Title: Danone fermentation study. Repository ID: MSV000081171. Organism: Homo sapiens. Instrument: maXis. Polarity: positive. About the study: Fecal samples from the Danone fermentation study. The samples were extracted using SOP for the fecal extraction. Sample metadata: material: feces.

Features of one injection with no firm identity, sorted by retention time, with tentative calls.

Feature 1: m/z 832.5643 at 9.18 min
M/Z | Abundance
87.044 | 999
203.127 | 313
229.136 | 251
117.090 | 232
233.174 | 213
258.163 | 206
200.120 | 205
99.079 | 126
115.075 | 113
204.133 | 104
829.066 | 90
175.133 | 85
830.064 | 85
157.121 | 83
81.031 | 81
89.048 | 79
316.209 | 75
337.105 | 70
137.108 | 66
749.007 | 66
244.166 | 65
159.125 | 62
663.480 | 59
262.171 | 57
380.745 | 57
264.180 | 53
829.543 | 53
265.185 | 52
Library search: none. No confident formula. Fragments with one fitting formula: 137.108 C8H13N2+, 87.044 C4H7O2+.

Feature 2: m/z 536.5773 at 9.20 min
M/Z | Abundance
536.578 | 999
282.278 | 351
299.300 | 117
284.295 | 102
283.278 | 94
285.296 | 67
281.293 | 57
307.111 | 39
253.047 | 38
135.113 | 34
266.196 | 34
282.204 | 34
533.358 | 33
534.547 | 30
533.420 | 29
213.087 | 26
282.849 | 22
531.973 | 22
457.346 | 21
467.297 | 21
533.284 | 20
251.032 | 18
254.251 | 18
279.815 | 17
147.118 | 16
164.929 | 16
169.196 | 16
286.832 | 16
Tentative composition C36H74NO+. Estimated probability 0.55.
Peak formulas, by exact mass: 536.578 C36H74NO+ precursor; 284.295 C18H38NO+; 282.278 C18H36NO+; 169.196 C12H25+

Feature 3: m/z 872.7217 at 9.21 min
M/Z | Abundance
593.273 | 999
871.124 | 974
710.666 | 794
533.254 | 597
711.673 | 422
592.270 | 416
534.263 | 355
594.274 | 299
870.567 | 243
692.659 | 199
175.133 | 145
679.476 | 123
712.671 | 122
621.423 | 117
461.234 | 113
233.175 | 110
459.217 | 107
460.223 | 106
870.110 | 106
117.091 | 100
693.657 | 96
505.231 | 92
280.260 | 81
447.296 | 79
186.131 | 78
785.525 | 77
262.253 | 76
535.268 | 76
Composition C50H98NO10+; not identified further. A better scan would help confirm this.

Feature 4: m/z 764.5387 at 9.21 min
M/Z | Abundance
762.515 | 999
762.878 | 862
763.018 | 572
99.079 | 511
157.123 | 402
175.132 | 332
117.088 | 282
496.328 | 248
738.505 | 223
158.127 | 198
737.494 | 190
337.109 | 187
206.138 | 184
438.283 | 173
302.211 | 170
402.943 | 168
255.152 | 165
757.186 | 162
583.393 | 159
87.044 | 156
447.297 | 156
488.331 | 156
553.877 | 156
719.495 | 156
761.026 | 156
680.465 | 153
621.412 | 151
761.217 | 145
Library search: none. No confident formula. Fragments with one fitting formula: 157.123 C9H17O2+, 87.044 C4H7O2+.

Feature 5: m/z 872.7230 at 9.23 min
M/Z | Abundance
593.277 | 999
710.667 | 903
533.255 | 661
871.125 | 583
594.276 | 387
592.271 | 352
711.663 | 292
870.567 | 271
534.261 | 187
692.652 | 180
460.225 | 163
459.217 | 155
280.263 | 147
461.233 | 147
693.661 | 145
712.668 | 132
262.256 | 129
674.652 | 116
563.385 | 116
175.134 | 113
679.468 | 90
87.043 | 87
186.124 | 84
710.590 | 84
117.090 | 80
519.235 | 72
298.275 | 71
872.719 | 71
Composition C50H98NO10+; not identified further.

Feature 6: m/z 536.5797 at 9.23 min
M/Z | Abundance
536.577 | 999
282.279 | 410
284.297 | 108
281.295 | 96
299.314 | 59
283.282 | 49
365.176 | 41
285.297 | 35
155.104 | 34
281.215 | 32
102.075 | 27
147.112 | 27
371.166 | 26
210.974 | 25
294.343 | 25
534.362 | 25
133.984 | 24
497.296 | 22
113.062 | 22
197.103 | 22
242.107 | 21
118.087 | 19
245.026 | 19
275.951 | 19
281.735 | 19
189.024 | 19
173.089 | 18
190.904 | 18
Ion C36H74NO+, likely [M+H]+ of C36H73NO; structure open. A better scan would help confirm this. Estimated probability 0.71.
Ranked candidates for C36H73NO [M+H]+: N-octadecyloctadecanamide, CCCCCCCCCCCCCCCCCCNC(=O)CCCCCCCCCCCCCCCCC (17%); N-octadecan-3-yloctadecanamide, CCCCCCCCCCCCCCCCCC(=O)NC(CC)CCCCCCCCCCCCCCC (5%); 16-methyl-N-(16-methylheptadecyl)heptadecanamide, CC(C)CCCCCCCCCCCCCCCNC(=O)CCCCCCCCCCCCCCC(C)C (3%); something else (75%)
Peak formulas, by exact mass: 536.577 C36H74NO+ precursor; 282.279 C18H36NO+

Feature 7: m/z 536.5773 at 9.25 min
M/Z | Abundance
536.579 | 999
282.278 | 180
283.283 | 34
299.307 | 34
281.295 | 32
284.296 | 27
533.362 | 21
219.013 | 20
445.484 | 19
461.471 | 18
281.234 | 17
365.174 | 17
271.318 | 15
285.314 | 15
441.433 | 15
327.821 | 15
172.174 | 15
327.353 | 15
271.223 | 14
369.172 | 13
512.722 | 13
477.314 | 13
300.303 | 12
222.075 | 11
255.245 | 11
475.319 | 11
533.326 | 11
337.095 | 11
Tentative composition C36H74NO+. Estimated probability 0.61.
Ranked candidates for C36H73NO [M+H]+: N-octadecyloctadecan-1-imine oxide, CCCCCCCCCCCCCCCCCC=[N+]([O-])CCCCCCCCCCCCCCCCCC (14%); N-octadecyloctadecanamide, CCCCCCCCCCCCCCCCCCNC(=O)CCCCCCCCCCCCCCCCC (5%); 16-methyl-N-(16-methylheptadecyl)heptadecanamide, CC(C)CCCCCCCCCCCCCCCNC(=O)CCCCCCCCCCCCCCC(C)C (5%); something else (76%)
Peak formulas, by exact mass: 536.579 C36H74NO+ precursor; 285.314 C19H41O+; 284.296 C18H38NO+; 282.278 C18H36NO+

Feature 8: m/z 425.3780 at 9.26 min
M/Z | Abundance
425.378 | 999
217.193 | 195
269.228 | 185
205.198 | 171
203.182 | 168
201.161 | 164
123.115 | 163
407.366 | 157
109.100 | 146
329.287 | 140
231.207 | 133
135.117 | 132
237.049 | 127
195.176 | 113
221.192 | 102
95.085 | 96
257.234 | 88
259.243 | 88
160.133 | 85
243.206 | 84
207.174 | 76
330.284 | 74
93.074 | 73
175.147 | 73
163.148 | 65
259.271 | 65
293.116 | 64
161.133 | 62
Composition C30H49O+; not identified further.

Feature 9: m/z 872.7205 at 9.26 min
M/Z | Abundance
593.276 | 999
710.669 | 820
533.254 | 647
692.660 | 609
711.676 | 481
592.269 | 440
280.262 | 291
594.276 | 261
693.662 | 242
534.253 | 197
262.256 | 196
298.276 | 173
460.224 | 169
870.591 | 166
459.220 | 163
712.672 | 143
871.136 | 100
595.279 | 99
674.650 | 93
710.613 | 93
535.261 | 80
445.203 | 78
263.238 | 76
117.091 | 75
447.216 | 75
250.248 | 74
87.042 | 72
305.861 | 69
Composition C50H98NO10+; not identified further.

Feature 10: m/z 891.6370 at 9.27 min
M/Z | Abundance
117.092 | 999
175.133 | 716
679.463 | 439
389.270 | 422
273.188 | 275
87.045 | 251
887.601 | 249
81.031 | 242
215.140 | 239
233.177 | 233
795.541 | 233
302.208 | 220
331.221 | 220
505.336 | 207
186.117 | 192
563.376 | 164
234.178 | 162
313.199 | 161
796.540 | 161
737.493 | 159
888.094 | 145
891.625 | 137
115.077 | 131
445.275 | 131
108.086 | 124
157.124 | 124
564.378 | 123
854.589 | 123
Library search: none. No confident formula. Fragments with one fitting formula: 117.092 C6H13O2+.

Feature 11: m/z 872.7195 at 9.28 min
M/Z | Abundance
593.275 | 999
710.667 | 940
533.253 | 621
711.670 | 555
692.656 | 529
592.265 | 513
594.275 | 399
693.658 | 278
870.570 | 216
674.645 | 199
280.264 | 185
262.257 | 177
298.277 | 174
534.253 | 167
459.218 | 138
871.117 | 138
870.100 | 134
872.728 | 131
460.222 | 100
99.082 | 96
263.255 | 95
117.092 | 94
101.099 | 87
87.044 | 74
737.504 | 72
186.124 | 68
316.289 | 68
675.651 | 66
Composition C50H98NO10+; not identified further.

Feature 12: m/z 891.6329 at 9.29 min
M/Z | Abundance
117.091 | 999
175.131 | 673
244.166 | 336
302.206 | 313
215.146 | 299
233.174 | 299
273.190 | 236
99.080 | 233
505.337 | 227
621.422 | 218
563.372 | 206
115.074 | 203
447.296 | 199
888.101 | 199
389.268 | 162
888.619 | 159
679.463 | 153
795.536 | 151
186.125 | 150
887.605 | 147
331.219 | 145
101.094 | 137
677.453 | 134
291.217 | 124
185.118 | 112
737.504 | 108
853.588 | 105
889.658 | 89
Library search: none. No confident formula. Fragments with one fitting formula: 117.091 C6H13O2+.

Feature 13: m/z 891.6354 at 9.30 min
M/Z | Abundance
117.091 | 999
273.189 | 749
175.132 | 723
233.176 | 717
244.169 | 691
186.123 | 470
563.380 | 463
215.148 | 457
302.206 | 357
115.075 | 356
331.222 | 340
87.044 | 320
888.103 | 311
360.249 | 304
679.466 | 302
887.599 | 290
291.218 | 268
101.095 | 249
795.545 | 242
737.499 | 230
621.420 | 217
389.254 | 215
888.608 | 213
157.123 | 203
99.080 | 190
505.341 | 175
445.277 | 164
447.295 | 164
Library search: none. No confident formula. Fragments with one fitting formula: 157.123 C9H17O2+, 87.044 C4H7O2+.

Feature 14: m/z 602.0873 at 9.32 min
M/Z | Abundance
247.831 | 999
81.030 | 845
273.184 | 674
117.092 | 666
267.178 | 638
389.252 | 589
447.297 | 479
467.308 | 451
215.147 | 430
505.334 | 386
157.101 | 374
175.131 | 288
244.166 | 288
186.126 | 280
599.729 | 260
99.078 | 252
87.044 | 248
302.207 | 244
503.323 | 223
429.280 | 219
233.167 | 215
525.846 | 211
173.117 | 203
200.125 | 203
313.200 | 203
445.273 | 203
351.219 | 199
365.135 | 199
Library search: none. No confident formula. Fragments with one fitting formula: 173.117 C9H17O3+, 157.101 C12H13+, 87.044 C4H7O2+.

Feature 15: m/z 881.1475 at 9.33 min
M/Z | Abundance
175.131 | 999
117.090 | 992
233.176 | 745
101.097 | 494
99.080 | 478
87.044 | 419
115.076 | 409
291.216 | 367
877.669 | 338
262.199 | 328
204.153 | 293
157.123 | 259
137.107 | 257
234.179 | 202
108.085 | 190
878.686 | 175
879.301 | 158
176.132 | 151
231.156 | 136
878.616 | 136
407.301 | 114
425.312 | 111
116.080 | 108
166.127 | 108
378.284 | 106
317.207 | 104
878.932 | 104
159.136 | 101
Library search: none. No confident formula. Fragments with one fitting formula: 157.123 C9H17O2+, 137.107 C8H13N2+, 115.076 C6H11O2+, 87.044 C4H7O2+.

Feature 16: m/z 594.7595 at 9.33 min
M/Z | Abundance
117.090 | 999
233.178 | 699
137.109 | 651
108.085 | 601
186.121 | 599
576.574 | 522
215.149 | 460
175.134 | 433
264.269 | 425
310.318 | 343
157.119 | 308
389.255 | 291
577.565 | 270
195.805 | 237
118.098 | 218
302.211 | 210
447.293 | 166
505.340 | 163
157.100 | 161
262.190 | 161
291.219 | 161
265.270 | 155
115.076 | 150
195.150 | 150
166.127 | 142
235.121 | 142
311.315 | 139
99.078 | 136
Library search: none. No confident formula. Fragments with one fitting formula: 115.076 C6H11O2+.

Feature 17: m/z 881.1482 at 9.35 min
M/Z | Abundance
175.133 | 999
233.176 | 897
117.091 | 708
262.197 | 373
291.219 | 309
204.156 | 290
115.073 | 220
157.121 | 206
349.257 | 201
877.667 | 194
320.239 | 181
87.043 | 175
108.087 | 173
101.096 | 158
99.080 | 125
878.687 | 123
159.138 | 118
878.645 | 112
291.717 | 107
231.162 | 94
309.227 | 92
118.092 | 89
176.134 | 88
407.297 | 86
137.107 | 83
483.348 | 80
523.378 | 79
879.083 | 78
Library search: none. No confident formula. Fragments with one fitting formula: 137.107 C8H13N2+, 117.091 C6H13O2+, 101.096 C6H13O+.

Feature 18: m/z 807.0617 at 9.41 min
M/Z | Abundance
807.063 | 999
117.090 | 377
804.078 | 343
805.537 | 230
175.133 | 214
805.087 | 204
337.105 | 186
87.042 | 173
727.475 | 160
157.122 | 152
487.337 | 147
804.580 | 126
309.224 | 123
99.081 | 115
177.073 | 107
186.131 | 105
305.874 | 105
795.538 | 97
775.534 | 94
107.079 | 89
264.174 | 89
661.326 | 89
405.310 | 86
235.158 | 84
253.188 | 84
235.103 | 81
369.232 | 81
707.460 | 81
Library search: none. No confident formula. Fragments with one fitting formula: 157.122 C9H17O2+, 99.081 C6H11O+.

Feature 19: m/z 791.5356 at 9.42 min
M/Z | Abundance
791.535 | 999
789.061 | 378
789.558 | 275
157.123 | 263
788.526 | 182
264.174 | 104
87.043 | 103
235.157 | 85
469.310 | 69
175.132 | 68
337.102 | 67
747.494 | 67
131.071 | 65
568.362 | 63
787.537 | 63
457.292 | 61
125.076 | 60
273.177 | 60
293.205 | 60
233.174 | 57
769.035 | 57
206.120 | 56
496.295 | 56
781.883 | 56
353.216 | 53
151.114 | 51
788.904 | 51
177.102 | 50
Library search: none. No confident formula. Fragments with one fitting formula: 131.071 C6H11O3+, 87.043 C4H7O2+.
